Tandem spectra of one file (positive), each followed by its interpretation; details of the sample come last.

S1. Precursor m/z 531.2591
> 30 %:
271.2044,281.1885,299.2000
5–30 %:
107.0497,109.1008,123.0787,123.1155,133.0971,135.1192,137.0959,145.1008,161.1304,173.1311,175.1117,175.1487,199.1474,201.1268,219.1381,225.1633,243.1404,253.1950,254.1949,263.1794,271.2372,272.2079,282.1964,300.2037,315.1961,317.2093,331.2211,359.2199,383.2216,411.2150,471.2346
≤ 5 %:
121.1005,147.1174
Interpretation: Best ion formula, uncertain: C29H39O9+. (p = 0.79). It comes off at 4.2 min.
Peak assignments: 107.0497 C7H7O+ | 109.1008 C8H13+ | 121.1005 C9H13+ | 123.0787 C8H11O+ | 123.1155 C9H15+ | 137.0959 C9H13O+ | 145.1008 C11H13+ | 147.1174 C11H15+ | 161.1304 C12H17+ | 173.1311 C13H17+ | 175.1117 C12H15O+ | 175.1487 C13H19+ | 199.1474 C15H19+ | 201.1268 C14H17O+ | 219.1381 C14H19O2+ | 225.1633 C17H21+ | 253.1950 C19H25+ | 263.1794 C20H23+ | 271.2044 C19H27O+ | 281.1885 C20H25O+ | 299.2000 C20H27O2+ | 315.1961 C20H27O3+ | 317.2093 C20H29O3+ | 359.2199 C22H31O4+ loss of C7H8O5 | 383.2216 C24H31O4+ loss of C5H8O5 | 411.2150 C25H31O5+ loss of C4H8O4 | 471.2346 C27H35O7+ loss of C2H4O2

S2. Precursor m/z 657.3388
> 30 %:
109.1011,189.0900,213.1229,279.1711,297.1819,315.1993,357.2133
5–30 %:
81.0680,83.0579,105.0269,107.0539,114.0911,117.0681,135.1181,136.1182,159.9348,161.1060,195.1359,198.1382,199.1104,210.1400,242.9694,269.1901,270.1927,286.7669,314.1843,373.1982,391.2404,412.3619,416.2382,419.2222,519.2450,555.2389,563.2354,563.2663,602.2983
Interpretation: Best ion formula, uncertain: C35H49N2O10+. This ion alone may not settle the call. (p = 0.89). It comes off at 4.4 min.
Peak assignments: 81.0680 C6H9+ | 109.1011 C8H13+ | 114.0911 C6H12NO+ | 117.0681 C9H9+ | 135.1181 C10H15+ | 161.1060 C10H13N2+ | 189.0900 C12H13O2+ | 195.1359 C12H19O2+ | 199.1104 C14H15O+ | 213.1229 C10H17N2O3+ | 269.1901 C19H25O+ | 555.2389 C29H35N2O9+ loss of C6H14O | 563.2663 C33H39O8+ loss of C2H10N2O2 | 602.2983 C32H44NO10+ loss of C3H5N

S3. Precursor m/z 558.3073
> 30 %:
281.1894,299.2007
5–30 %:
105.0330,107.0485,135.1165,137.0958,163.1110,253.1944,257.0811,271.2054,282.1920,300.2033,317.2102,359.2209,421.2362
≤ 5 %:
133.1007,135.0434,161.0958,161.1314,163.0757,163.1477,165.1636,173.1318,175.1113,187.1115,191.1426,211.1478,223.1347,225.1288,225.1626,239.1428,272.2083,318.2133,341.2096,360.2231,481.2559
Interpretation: Ion C31H44NO8+, likely [M+NH4]+ of C31H40O8; structure open. (p = 0.88). It comes off at 4.4 min.
Peak assignments: 105.0330 C7H5O+ | 107.0485 C7H7O+ | 135.1165 C10H15+ | 137.0958 C9H13O+ | 161.1314 C12H17+ | 163.1110 C11H15O+ | 163.1477 C12H19+ | 191.1426 C13H19O+ | 239.1428 C17H19O+ | 253.1944 C19H25+ | 257.0811 C15H13O4+ | 271.2054 C19H27O+ | 281.1894 C20H25O+ | 299.2007 C20H27O2+ | 317.2102 C20H29O3+ | 359.2209 C22H31O4+ loss of C9H13NO4 | 421.2362 C27H33O4+ loss of C4H11NO4 | 481.2559 C29H37O6+ loss of C2H7NO2

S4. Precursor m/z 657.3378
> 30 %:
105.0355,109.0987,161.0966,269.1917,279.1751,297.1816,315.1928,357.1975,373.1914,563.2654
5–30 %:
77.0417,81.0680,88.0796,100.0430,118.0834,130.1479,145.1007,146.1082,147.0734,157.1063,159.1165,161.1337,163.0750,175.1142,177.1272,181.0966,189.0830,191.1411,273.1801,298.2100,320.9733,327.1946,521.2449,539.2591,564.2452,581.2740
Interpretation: Best ion formula, uncertain: C35H49N2O10+. This ion alone may not settle the call. (p = 0.89). It comes off at 4.4 min.
Peak assignments: 81.0680 C6H9+ | 145.1007 C11H13+ | 159.1165 C12H15+ | 161.0966 C11H13O+ | 161.1337 C12H17+ | 163.0750 C10H11O2+ | 177.1272 C12H17O+ | 181.0966 C9H13N2O2+ | 191.1411 C13H19O+ | 269.1917 C19H25O+ | 273.1801 C13H25N2O4+ | 279.1751 C20H23O+ | 373.1914 C24H25N2O2+ | 521.2449 C26H37N2O9+ loss of C9H12O | 581.2740 C33H41O9+ loss of C2H8N2O

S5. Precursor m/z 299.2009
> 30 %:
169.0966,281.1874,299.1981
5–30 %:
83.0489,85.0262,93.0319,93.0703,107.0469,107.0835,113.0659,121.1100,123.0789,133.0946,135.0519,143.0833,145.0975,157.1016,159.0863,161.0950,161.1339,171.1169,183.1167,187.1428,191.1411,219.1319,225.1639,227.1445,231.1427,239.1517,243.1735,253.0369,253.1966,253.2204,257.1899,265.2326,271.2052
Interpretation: Best ion formula, uncertain: C20H27O2+. Possibly formed in the source. (p = 0.88). It comes off at 4.3 min.
Peak assignments: 83.0489 C5H7O+ | 93.0319 C6H5O+ | 93.0703 C7H9+ | 107.0835 C8H11+ loss of C12H16O2 | 123.0789 C8H11O+ loss of C12H16O | 157.1016 C12H13+ loss of C8H14O2 | 161.0950 C11H13O+ loss of C9H14O | 161.1339 C12H17+ loss of C8H10O2 | 171.1169 C13H15+ loss of C7H12O2 | 183.1167 C14H15+ loss of C6H12O2 | 191.1411 C13H19O+ loss of C7H8O | 225.1639 C17H21+ loss of C3H6O2 | 227.1445 C16H19O+ loss of C4H8O | 243.1735 C17H23O+ loss of C3H4O | 253.1966 C19H25+ loss of CH2O2 | 257.1899 C18H25O+ loss of C2H2O | 271.2052 C19H27O+ loss of CO | 281.1874 C20H25O+ loss of H2O | 299.1981 precursor

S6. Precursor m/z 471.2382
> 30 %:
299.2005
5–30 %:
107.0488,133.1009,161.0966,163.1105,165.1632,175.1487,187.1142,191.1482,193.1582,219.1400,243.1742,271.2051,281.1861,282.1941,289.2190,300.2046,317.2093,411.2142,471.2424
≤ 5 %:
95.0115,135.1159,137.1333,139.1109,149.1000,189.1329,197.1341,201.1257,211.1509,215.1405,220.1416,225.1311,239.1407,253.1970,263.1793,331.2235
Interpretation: Best ion formula, uncertain: C27H35O7+. (p = 0.65). It comes off at 4.2 min.
Peak assignments: 107.0488 C7H7O+ | 133.1009 C10H13+ | 139.1109 C9H15O+ | 161.0966 C11H13O+ | 163.1105 C11H15O+ | 165.1632 C12H21+ | 175.1487 C13H19+ | 193.1582 C13H21O+ | 197.1341 C15H17+ | 219.1400 C14H19O2+ | 239.1407 C17H19O+ | 243.1742 C17H23O+ | 253.1970 C19H25+ | 271.2051 C19H27O+ | 281.1861 C20H25O+ loss of C7H10O6 | 289.2190 C19H29O2+ loss of C8H6O5 | 299.2005 C20H27O2+ loss of C7H8O5 | 317.2093 C20H29O3+ loss of C7H6O4 | 331.2235 C21H31O3+ loss of C6H4O4 | 411.2142 C25H31O5+ loss of C2H4O2

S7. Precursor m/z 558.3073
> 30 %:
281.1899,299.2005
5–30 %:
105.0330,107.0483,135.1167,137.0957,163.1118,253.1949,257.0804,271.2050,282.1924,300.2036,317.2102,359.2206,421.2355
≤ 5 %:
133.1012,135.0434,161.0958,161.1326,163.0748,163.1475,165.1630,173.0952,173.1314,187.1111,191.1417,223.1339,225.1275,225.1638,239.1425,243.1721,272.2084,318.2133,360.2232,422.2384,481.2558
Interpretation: Ion C31H44NO8+, likely [M+NH4]+ of C31H40O8; structure open. (p = 0.88). It comes off at 4.4 min.
Peak assignments: 105.0330 C7H5O+ | 107.0483 C7H7O+ | 135.0434 C8H7O2+ | 135.1167 C10H15+ | 137.0957 C9H13O+ | 161.0958 C11H13O+ | 161.1326 C12H17+ | 163.1118 C11H15O+ | 163.1475 C12H19+ | 223.1339 C13H19O3+ | 239.1425 C17H19O+ | 253.1949 C19H25+ | 257.0804 C15H13O4+ | 271.2050 C19H27O+ | 281.1899 C20H25O+ | 299.2005 C20H27O2+ | 317.2102 C20H29O3+ | 359.2206 C22H31O4+ loss of C9H13NO4 | 421.2355 C27H33O4+ loss of C4H11NO4 | 481.2558 C29H37O6+ loss of C2H7NO2

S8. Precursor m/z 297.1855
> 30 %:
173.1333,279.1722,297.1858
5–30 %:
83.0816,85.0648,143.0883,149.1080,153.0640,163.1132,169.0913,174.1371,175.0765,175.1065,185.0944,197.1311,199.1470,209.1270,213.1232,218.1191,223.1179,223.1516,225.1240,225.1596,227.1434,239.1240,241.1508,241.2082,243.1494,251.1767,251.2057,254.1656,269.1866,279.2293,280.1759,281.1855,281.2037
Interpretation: Best ion formula, uncertain: C20H25O2+. It comes off at 4.2 min.

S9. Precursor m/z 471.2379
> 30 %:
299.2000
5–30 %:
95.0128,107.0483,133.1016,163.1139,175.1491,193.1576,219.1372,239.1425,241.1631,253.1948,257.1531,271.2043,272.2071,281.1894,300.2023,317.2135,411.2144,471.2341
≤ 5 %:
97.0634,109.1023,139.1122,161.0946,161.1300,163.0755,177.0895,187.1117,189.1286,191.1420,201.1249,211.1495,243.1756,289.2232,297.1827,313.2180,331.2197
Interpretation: Best ion formula, uncertain: C27H35O7+. (p = 0.65). It comes off at 4.2 min.
Peak assignments: 95.0128 C5H3O2+ | 97.0634 C6H9O+ | 107.0483 C7H7O+ | 109.1023 C8H13+ | 133.1016 C10H13+ | 161.0946 C11H13O+ | 175.1491 C13H19+ | 187.1117 C13H15O+ | 189.1286 C13H17O+ | 193.1576 C13H21O+ | 201.1249 C14H17O+ | 211.1495 C16H19+ | 219.1372 C14H19O2+ | 239.1425 C17H19O+ | 243.1756 C17H23O+ | 253.1948 C19H25+ | 257.1531 C17H21O2+ | 271.2043 C19H27O+ | 281.1894 C20H25O+ loss of C7H10O6 | 299.2000 C20H27O2+ loss of C7H8O5 | 317.2135 C20H29O3+ loss of C7H6O4 | 411.2144 C25H31O5+ loss of C2H4O2 | 471.2341 precursor

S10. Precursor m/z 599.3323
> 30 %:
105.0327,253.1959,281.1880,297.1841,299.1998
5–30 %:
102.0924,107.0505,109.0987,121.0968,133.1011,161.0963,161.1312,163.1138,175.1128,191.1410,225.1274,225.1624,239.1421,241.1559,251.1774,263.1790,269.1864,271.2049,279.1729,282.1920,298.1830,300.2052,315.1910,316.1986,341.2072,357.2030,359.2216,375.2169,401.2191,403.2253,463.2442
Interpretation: Best ion formula, uncertain: C33H47N2O8+. This ion alone may not settle the call. (p = 0.87). It comes off at 4.4 min.
Peak assignments: 102.0924 C5H12NO+ | 105.0327 C7H5O+ | 107.0505 C7H7O+ | 121.0968 C4H13N2O2+ | 133.1011 C10H13+ | 161.0963 C11H13O+ | 161.1312 C12H17+ | 175.1128 C12H15O+ | 191.1410 C13H19O+ | 225.1274 C16H17O+ | 225.1624 C17H21+ | 239.1421 C17H19O+ | 253.1959 C19H25+ | 263.1790 C20H23+ | 271.2049 C19H27O+ | 297.1841 C20H25O2+ | 299.1998 C20H27O2+ | 315.1910 C15H27N2O5+ | 359.2216 C22H31O4+ | 375.2169 C22H31O5+

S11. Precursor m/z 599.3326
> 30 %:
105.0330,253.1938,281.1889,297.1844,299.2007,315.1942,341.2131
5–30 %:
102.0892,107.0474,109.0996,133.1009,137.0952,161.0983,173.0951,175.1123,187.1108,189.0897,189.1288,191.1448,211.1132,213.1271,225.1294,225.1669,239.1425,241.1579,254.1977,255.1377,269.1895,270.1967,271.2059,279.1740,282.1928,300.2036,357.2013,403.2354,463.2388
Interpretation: Best ion formula, uncertain: C33H47N2O8+. This ion alone may not settle the call. (p = 0.88). It comes off at 4.4 min.
Peak assignments: 105.0330 C7H5O+ | 107.0474 C7H7O+ | 109.0996 C8H13+ | 133.1009 C10H13+ | 137.0952 C9H13O+ | 173.0951 C12H13O+ | 175.1123 C12H15O+ | 187.1108 C13H15O+ | 189.0897 C12H13O2+ | 189.1288 C13H17O+ | 191.1448 C13H19O+ | 211.1132 C15H15O+ | 213.1271 C15H17O+ | 225.1294 C16H17O+ | 239.1425 C17H19O+ | 241.1579 C17H21O+ | 253.1938 C19H25+ | 255.1377 C17H19O2+ | 269.1895 C19H25O+ | 271.2059 C19H27O+ | 279.1740 C20H23O+ | 281.1889 C20H25O+ | 297.1844 C20H25O2+ | 299.2007 C20H27O2+ | 463.2388 C24H35N2O7+ loss of C9H12O

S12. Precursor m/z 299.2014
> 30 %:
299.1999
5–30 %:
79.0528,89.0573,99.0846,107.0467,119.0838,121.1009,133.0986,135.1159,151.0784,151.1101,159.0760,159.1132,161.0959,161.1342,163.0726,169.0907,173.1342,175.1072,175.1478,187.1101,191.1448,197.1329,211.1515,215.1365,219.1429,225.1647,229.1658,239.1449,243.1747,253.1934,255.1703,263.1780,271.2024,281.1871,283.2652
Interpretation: Best ion formula, uncertain: C20H27O2+. Possibly formed in the source. (p = 0.60). It comes off at 4.3 min.
Peak assignments: 79.0528 C6H7+ | 119.0838 C9H11+ loss of C11H16O2 | 121.1009 C9H13+ loss of C11H14O2 | 135.1159 C10H15+ loss of C10H12O2 | 151.1101 C10H15O+ loss of C10H12O | 161.0959 C11H13O+ loss of C9H14O | 173.1342 C13H17+ loss of C7H10O2 | 175.1478 C13H19+ loss of C7H8O2 | 187.1101 C13H15O+ loss of C7H12O | 191.1448 C13H19O+ loss of C7H8O | 197.1329 C15H17+ loss of C5H10O2 | 225.1647 C17H21+ loss of C3H6O2 | 239.1449 C17H19O+ loss of C3H8O | 243.1747 C17H23O+ loss of C3H4O | 253.1934 C19H25+ loss of CH2O2 | 263.1780 C20H23+ loss of 2 H2O | 271.2024 C19H27O+ loss of CO | 281.1871 C20H25O+ loss of H2O | 299.1999 precursor

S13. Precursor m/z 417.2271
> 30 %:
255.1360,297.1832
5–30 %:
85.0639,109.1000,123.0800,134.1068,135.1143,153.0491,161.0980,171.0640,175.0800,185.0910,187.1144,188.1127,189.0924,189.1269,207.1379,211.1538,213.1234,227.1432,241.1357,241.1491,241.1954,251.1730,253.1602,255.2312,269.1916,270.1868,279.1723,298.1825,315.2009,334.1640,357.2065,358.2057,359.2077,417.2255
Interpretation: Best ion formula, uncertain: C24H33O6+. Likely class: Prenol lipids. (p = 0.89). It comes off at 4.5 min.
Peak assignments: 85.0639 C5H9O+ | 109.1000 C8H13+ | 123.0800 C8H11O+ | 171.0640 C8H11O4+ | 189.0924 C12H13O2+ | 189.1269 C13H17O+ | 207.1379 C13H19O2+ | 227.1432 C16H19O+ loss of C8H14O5 | 241.1954 C18H25+ loss of C6H8O6 | 253.1602 C18H21O+ loss of C6H12O5 | 255.1360 C17H19O2+ loss of C7H14O4 | 269.1916 C19H25O+ loss of C5H8O5 | 279.1723 C20H23O+ loss of C4H10O5 | 297.1832 C20H25O2+ loss of C4H8O4 | 357.2065 C22H29O4+ loss of C2H4O2 | 417.2255 precursor

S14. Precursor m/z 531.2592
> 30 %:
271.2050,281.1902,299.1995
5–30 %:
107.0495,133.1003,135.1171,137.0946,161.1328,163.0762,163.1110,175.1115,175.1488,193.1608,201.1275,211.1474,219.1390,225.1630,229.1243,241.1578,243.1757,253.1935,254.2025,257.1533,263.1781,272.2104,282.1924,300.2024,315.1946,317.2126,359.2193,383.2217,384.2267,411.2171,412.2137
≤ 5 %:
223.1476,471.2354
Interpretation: Best ion formula, uncertain: C29H39O9+. (p = 0.79). It comes off at 4.2 min.
Peak assignments: 107.0495 C7H7O+ | 133.1003 C10H13+ | 135.1171 C10H15+ | 137.0946 C9H13O+ | 161.1328 C12H17+ | 163.0762 C10H11O2+ | 163.1110 C11H15O+ | 175.1115 C12H15O+ | 175.1488 C13H19+ | 201.1275 C14H17O+ | 211.1474 C16H19+ | 219.1390 C14H19O2+ | 223.1476 C17H19+ | 225.1630 C17H21+ | 229.1243 C15H17O2+ | 241.1578 C17H21O+ | 243.1757 C17H23O+ | 253.1935 C19H25+ | 257.1533 C17H21O2+ | 263.1781 C20H23+ | 271.2050 C19H27O+ | 281.1902 C20H25O+ | 299.1995 C20H27O2+ | 315.1946 C20H27O3+ | 317.2126 C20H29O3+ | 359.2193 C22H31O4+ loss of C7H8O5 | 383.2217 C24H31O4+ loss of C5H8O5 | 411.2171 C25H31O5+ loss of C4H8O4 | 471.2354 C27H35O7+ loss of C2H4O2

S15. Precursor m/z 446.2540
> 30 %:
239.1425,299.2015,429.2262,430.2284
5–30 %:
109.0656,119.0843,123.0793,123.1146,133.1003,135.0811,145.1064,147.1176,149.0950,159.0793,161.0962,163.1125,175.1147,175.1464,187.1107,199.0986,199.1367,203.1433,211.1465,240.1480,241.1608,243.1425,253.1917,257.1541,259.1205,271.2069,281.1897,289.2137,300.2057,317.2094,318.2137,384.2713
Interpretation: Ion C25H36NO6+, likely [M+NH4]+ of C25H32O6; structure open. (p = 0.77). It comes off at 4.5 min.
Peak assignments: 109.0656 C7H9O+ | 119.0843 C9H11+ | 123.0793 C8H11O+ | 133.1003 C10H13+ | 135.0811 C9H11O+ | 147.1176 C11H15+ | 149.0950 C10H13O+ | 159.0793 C11H11O+ | 161.0962 C11H13O+ | 163.1125 C11H15O+ | 175.1464 C13H19+ | 187.1107 C13H15O+ | 203.1433 C14H19O+ | 211.1465 C16H19+ | 239.1425 C17H19O+ | 241.1608 C17H21O+ | 253.1917 C19H25+ loss of C6H11NO6 | 257.1541 C17H21O2+ loss of C8H15NO4 | 271.2069 C19H27O+ loss of C6H9NO5 | 281.1897 C20H25O+ loss of C5H11NO5 | 289.2137 C19H29O2+ loss of C6H7NO4 | 299.2015 C20H27O2+ loss of C5H9NO4 | 317.2094 C20H29O3+ loss of C5H7NO3 | 429.2262 C25H33O6+ loss of NH3

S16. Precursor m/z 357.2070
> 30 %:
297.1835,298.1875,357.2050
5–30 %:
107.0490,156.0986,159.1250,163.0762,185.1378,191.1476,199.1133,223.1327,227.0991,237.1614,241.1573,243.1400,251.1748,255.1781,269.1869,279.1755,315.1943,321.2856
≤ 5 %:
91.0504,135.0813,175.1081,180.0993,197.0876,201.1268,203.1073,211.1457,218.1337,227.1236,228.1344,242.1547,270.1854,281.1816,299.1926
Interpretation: Best ion formula, uncertain: C22H29O4+. (p = 0.60). It comes off at 4.1 min.
Peak assignments: 107.0490 C7H7O+ | 163.0762 C10H11O2+ loss of C12H18O2 | 199.1133 C14H15O+ loss of C8H14O3 | 203.1073 C13H15O2+ loss of C9H14O2 | 211.1457 C16H19+ loss of C6H10O4 | 223.1327 C13H19O3+ loss of C9H10O | 237.1614 C18H21+ loss of C4H8O4 | 241.1573 C17H21O+ loss of C5H8O3 | 243.1400 C16H19O2+ loss of C6H10O2 | 269.1869 C19H25O+ loss of C3H4O3 | 279.1755 C20H23O+ loss of C2H6O3 | 297.1835 C20H25O2+ loss of C2H4O2 | 315.1943 C20H27O3+ loss of C2H2O | 357.2050 precursor

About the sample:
Organism: Euphorbia weberbaueri
MS platform: Maxis II q-TOF
Preparation in this study: Plant extracts analysed on a Maxis II q-TOF with MS2 acquisition; solvent blanks and pooled QC injections interspersed.
Study: Various plant parts
